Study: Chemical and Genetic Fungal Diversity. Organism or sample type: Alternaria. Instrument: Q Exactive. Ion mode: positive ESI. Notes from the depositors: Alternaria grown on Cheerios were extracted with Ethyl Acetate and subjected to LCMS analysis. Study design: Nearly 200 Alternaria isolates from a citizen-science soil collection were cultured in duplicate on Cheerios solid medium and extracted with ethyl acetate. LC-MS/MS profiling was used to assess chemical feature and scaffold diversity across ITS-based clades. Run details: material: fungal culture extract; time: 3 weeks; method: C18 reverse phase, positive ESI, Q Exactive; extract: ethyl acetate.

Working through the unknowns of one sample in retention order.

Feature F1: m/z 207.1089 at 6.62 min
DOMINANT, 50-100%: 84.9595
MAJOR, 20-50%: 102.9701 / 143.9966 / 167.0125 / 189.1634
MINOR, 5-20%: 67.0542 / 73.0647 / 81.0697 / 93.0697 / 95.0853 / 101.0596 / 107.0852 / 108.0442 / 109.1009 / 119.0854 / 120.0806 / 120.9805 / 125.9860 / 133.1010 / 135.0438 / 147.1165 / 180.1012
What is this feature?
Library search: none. Formula: undetermined. Low-mass fragments fit 147.1165 C11H15+, 133.1010 C10H13+, 109.1009 C8H13+, 107.0852 C8H11+, 101.0596 C5H9O2+, 95.0853 C7H11+, 93.0697 C7H9+, 81.0697 C6H9+, 73.0647 C4H9O+, 67.0542 C5H7+.

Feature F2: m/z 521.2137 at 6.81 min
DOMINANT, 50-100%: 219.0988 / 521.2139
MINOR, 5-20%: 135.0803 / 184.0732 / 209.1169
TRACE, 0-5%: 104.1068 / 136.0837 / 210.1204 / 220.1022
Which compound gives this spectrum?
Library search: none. Formula: undetermined. Low-mass fragments fit 135.0803 C9H11O+, 104.1068 C5H14NO+.

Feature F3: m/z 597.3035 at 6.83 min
DOMINANT, 50-100%: 245.0440 [C13H9O5+] / 287.0909 [C16H15O5+] / 597.3028 [C34H45O9+ (precursor)]
MAJOR, 20-50%: 137.0596 [C8H9O2+] / 165.1272 [C11H17O+] / 219.0285 [C11H7O5+] / 245.0807 [C14H13O4+] / 269.0804 [C16H13O4+] / 293.2106 [C18H29O3+] / 305.1011 [C16H17O6+]
MINOR, 5-20%: 67.0542 [C5H7+] / 81.0334 [C5H5O+] / 81.0698 [C6H9+] / 85.0647 [C5H9O+] / 93.0698 [C7H9+] / 95.0490 [C6H7O+] / 109.0646 [C7H9O+] / 229.0490 [C13H9O4+] / 247.0596 [C13H11O5+] / 275.2000 [C18H27O2+] / 288.0942 / 579.2921
What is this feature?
The ion is C34H45O9+. A better scan would help confirm this. (p = 0.92)

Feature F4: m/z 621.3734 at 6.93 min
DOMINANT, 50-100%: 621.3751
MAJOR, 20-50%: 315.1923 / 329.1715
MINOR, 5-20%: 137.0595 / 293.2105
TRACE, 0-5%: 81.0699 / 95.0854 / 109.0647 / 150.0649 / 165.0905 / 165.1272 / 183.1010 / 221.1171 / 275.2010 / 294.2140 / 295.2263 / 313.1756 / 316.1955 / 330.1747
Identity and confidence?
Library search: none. Formula: undetermined. Low-mass fragments fit 165.1272 C11H17O+, 137.0595 C8H9O2+, 109.0647 C7H9O+, 95.0854 C7H11+, 81.0699 C6H9+.

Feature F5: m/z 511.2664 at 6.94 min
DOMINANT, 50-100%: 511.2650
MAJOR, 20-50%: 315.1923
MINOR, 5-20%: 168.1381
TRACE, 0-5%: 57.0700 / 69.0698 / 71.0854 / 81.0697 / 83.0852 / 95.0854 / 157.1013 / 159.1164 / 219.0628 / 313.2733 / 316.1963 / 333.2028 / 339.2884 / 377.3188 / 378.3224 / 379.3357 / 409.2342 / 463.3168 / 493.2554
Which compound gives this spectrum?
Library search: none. Candidate ion formulas, none certain: C26H43N2O4S2+ 0.09. Precursor loses H2O to 493.2554. Low-mass fragments fit 168.1381 C10H18NO+, 159.1164 C12H15+, 157.1013 C12H13+, 95.0854 C7H11+, 83.0852 C6H11+, 81.0697 C6H9+, 71.0854 C5H11+, 69.0698 C5H9+, 57.0700 C4H9+.

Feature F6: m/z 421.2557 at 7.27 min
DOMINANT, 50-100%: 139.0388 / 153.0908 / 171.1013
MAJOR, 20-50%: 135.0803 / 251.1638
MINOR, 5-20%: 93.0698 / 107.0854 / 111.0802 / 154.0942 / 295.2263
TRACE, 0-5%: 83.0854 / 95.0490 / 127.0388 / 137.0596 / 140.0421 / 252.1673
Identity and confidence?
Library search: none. Formula: undetermined. Low-mass fragments fit 171.1013 C9H15O3+, 153.0908 C9H13O2+, 139.0388 C7H7O3+, 135.0803 C9H11O+, 111.0802 C7H11O+, 107.0854 C8H11+, 93.0698 C7H9+.

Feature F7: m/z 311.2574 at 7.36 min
DOMINANT, 50-100%: 81.0698 [C6H9+] / 95.0854 [C7H11+] / 121.1011 / 275.2002 / 293.2113
MAJOR, 20-50%: 57.0701 [C4H9+] / 67.0543 [C5H7+] / 69.0699 [C5H9+] / 83.0854 [C6H11+] / 93.0698 [C7H9+] / 107.0854 [C8H11+] / 109.0646 [C7H9O+] / 109.1011 [C8H13+] / 131.0855 [C10H11+ (C9H24O3 lost)] / 135.1167 [C10H15+ (C9H20O3 lost)] / 137.0595 [C8H9O2+ (C11H26O lost)] / 149.0960 [C10H13O+ (C9H22O2 lost)] / 163.1114 [C11H15O+ (C8H20O2 lost)] / 165.1271 [C11H17O+ (C8H18O2 lost)] / 219.2107 [C16H27+ (C3H8O3 lost)] / 243.2105 [C18H27+ (CH8O3 lost)] / 261.2211 [C18H29O+ (CH6O2 lost)]
Best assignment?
The ion is C19H35O3+. (p = 1.00)

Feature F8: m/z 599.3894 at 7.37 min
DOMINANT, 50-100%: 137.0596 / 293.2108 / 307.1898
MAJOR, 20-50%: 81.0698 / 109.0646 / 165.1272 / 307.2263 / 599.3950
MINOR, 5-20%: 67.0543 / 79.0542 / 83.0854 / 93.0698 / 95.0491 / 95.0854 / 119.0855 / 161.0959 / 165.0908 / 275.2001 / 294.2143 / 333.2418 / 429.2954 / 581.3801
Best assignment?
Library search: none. Candidate ion formulas, none certain: C31H55N2O9+ 0.73. Top candidate: [M+H]+ of C31H54N2O9. Under C31H55N2O9+: fragment formulas: 581.3801 C31H53N2O8+, 429.2954 C22H41N2O6+, 333.2418 C21H33O3+, 307.2263 C19H31O3+, 307.1898 C18H27O4+, 293.2108 C18H29O3+, 275.2001 C18H27O2+, 165.1272 C11H17O+, 165.0908 C10H13O2+, 161.0959 C11H13O+, 137.0596 C8H9O2+, 119.0855 C9H11+, 109.0646 C7H9O+, 95.0854 C7H11+, 95.0491 C6H7O+, 93.0698 C7H9+, 83.0854 C6H11+, 81.0698 C6H9+, 79.0542 C6H7+, 67.0543 C5H7+. Precursor loses H2O to 581.3801.
